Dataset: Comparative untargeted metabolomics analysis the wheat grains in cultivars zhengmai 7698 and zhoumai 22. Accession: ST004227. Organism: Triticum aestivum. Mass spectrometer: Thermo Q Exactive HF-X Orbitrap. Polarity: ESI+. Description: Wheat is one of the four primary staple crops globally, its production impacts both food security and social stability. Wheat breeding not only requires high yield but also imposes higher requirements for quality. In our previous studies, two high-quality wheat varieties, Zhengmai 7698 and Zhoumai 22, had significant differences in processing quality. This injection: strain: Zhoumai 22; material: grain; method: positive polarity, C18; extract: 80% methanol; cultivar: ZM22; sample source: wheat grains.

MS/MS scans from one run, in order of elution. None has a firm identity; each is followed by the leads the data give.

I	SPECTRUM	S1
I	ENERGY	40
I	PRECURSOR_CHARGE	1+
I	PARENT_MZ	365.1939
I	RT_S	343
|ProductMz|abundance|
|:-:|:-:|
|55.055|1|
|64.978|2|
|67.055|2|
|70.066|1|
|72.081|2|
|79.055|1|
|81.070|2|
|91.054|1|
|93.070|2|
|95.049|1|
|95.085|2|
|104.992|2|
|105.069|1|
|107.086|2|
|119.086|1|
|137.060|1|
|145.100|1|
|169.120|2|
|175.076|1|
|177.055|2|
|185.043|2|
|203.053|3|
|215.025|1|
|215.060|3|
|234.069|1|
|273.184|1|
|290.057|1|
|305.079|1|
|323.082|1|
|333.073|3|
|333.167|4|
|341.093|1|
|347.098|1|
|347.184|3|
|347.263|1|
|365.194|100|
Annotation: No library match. No confident formula. Losses from the precursor: H2O to 347.184. Low-mass fragments fit 107.086 C8H11+, 95.085 C7H11+, 93.070 C7H9+, 81.070 C6H9+, 67.055 C5H7+.

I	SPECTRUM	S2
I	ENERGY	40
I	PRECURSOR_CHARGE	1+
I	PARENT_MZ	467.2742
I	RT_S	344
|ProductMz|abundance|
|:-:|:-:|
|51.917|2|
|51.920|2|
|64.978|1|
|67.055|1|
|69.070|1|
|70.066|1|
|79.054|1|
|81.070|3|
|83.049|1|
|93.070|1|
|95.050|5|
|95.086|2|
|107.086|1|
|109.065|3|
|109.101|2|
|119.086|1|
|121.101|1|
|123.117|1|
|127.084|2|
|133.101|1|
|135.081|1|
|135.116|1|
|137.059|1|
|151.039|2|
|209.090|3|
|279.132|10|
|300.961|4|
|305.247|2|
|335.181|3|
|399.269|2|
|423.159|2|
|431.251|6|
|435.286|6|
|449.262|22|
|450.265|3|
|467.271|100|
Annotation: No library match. Formula candidates: C22H40N2NaO7+ (68% of fragment height). Low-mass fragments fit 109.101 C8H13+, 109.065 C7H9O+, 95.086 C7H11+, 95.050 C6H7O+, 81.070 C6H9+.

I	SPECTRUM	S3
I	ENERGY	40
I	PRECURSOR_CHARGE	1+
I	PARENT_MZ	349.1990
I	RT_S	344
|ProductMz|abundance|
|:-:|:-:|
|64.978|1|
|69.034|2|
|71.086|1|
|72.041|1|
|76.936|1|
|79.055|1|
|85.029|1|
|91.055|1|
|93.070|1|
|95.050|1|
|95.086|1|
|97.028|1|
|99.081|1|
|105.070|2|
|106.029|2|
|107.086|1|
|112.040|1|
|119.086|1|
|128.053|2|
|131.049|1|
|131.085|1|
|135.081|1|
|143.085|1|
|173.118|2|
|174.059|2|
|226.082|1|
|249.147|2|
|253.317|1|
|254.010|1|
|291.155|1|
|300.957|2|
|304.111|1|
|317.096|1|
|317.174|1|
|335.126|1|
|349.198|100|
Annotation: Ion formula probably C18H30NaO5+. A better scan would help confirm this.

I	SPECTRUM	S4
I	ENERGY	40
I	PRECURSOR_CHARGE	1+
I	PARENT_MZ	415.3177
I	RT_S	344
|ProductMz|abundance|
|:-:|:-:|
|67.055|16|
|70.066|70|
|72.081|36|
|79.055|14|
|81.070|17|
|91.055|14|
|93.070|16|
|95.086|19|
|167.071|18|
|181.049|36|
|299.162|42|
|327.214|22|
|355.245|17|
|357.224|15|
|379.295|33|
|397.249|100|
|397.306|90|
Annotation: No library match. No confident formula. Low-mass fragments fit 95.086 C7H11+, 93.070 C7H9+, 81.070 C6H9+, 72.081 C4H10N+, 70.066 C4H8N+. Commonly read as 70.066 (proline immonium), though other structures fit. The spectrum may be mixed.

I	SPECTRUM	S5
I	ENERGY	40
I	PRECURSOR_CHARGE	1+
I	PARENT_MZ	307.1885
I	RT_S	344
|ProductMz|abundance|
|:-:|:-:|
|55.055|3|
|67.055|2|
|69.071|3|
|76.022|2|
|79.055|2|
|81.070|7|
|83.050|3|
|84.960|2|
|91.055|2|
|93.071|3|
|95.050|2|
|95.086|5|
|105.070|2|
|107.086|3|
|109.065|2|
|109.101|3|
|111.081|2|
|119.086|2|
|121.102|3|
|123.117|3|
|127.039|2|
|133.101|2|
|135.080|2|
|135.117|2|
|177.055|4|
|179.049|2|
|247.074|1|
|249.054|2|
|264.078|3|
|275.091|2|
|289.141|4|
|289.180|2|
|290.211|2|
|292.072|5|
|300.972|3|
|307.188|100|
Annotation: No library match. No confident formula. Losses from the precursor: H2O to 289.180. Low-mass fragments fit 107.086 C8H11+, 95.086 C7H11+, 93.071 C7H9+, 81.070 C6H9+, 69.071 C5H9+. The spectrum may be mixed.

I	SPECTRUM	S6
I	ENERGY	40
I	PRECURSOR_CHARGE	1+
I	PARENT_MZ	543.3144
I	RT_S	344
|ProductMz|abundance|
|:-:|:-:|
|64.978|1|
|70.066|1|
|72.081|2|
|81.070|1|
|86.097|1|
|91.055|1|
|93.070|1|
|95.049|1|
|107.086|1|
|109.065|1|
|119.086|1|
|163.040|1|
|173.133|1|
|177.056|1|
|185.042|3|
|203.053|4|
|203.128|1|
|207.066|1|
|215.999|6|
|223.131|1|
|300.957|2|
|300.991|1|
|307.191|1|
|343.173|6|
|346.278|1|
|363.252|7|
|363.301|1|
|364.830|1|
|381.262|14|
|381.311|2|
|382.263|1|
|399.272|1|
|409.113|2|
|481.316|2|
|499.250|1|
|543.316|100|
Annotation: C26H48NaO10+; most likely C26H48O10 as [M+Na]+. No structure assigned.

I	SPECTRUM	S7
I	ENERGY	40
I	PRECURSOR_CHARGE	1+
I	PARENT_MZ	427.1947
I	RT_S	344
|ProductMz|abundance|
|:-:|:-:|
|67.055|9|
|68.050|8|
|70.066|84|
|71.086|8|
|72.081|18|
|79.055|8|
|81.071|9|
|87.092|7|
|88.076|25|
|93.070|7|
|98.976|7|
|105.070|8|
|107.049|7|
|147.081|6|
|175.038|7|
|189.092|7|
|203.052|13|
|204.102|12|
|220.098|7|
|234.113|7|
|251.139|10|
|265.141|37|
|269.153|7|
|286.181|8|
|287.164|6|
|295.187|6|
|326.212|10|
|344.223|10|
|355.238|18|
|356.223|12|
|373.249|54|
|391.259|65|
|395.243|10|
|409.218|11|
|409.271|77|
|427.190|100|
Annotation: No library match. No confident formula. Low-mass fragments fit 88.076 C4H10NO+, 81.071 C6H9+, 72.081 C4H10N+, 70.066 C4H8N+, 67.055 C5H7+. Commonly read as 70.066 (proline immonium), though other structures fit. The spectrum may be mixed.

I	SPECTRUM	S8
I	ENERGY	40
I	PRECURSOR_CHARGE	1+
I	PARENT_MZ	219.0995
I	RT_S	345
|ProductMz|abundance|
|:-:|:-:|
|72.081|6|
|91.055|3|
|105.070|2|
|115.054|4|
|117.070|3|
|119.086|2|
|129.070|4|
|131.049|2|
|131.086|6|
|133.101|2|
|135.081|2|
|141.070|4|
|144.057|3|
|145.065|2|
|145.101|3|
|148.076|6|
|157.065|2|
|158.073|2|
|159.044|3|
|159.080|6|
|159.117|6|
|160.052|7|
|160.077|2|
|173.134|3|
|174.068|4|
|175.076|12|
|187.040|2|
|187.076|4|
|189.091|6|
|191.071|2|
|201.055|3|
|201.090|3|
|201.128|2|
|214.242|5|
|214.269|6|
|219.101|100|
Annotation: Composition C11H16NaO3+; not identified further. This ion alone may not settle the call.

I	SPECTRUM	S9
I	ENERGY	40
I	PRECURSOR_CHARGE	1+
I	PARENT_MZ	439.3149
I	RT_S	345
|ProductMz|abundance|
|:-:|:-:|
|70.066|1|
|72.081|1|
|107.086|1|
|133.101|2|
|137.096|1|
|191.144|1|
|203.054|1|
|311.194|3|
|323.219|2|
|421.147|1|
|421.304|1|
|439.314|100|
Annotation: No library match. Formula candidates: C22H44N2NaO5+ (85% of fragment height). Low-mass fragments fit 133.101 C10H13+, 107.086 C8H11+, 72.081 C4H10N+, 70.066 C4H8N+. Commonly read as 70.066 (proline immonium), though other structures fit.

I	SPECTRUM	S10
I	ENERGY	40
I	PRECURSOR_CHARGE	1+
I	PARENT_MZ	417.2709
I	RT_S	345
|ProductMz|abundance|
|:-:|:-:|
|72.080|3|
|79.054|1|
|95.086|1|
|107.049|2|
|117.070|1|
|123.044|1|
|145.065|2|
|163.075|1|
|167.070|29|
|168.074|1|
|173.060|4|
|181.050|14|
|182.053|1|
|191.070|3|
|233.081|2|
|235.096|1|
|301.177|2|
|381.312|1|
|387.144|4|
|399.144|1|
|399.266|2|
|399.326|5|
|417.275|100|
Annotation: Ion formula probably C22H38N2NaO4+. This ion alone may not settle the call. The spectrum may be mixed.

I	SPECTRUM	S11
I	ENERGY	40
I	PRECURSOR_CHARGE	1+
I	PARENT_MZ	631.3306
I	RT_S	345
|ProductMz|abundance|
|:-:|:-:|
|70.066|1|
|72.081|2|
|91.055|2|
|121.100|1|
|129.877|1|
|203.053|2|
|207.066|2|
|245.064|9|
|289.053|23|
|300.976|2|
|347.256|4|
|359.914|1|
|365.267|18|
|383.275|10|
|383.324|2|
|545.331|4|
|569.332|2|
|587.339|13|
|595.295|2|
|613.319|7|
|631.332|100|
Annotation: Fragments: 587.339 C28H52NaO11+, 365.267 C20H38NaO4+, 289.053 C9H14NaO9+. C29H52NaO13+; most likely C29H52O13 as [M+Na]+. No structure assigned.

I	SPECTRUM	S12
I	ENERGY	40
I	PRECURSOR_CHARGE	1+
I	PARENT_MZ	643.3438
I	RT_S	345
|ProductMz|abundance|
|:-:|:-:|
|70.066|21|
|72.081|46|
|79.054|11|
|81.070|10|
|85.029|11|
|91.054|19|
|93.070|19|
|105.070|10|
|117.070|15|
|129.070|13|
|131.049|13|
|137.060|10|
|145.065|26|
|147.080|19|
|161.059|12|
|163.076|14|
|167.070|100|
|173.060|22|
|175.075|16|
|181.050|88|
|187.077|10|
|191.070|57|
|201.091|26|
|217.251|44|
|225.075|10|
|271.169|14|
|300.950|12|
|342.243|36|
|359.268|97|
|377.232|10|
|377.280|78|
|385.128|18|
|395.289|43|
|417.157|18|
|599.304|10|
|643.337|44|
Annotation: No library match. Formula candidates: C31H51N2O12+ (87% of fragment height). Low-mass fragments fit 117.070 C9H9+, 93.070 C7H9+, 91.054 C7H7+, 72.081 C4H10N+, 70.066 C4H8N+. Commonly read as 91.054 (benzyl or tropylium), 70.066 (proline immonium), though other structures fit.

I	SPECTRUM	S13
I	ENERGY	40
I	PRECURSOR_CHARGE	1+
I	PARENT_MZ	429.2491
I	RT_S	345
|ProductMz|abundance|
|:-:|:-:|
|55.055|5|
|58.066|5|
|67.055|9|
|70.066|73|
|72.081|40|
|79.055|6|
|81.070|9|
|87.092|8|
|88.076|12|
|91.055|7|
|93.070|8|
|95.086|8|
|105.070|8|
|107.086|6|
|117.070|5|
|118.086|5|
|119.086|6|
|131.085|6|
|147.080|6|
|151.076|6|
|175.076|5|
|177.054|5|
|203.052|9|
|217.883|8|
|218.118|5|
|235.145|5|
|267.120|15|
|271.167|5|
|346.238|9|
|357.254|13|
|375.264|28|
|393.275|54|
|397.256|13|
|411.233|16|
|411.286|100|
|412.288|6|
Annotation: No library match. No confident formula. Losses from the precursor: HCl to 393.275. Low-mass fragments fit 88.076 C4H10NO+, 81.070 C6H9+, 72.081 C4H10N+, 70.066 C4H8N+, 67.055 C5H7+. Commonly read as 70.066 (proline immonium), though other structures fit. The spectrum may be mixed.

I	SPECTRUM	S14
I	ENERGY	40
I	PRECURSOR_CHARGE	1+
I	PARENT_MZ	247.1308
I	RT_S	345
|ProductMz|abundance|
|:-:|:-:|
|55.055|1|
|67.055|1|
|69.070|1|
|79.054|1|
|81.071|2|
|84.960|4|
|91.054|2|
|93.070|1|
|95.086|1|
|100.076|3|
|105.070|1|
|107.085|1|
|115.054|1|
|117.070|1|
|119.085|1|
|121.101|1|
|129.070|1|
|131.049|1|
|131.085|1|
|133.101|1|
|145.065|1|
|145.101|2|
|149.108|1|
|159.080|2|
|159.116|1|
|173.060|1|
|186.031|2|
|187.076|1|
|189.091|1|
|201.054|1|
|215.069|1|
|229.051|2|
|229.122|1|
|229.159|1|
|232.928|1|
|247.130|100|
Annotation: Ion formula probably C13H20NaO3+.

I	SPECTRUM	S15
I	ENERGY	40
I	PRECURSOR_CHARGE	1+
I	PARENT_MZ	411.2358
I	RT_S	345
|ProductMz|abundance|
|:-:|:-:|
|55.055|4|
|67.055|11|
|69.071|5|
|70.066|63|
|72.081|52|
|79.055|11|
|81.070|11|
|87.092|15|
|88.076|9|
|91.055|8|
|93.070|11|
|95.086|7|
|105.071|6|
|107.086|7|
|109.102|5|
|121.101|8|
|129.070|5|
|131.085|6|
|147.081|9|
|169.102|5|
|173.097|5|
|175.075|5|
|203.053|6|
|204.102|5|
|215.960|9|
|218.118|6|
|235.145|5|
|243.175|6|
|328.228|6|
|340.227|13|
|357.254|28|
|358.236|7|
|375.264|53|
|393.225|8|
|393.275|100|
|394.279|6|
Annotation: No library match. No confident formula. Low-mass fragments fit 87.092 C4H11N2+, 81.070 C6H9+, 72.081 C4H10N+, 70.066 C4H8N+, 67.055 C5H7+. Commonly read as 70.066 (proline immonium), though other structures fit. The spectrum may be mixed.
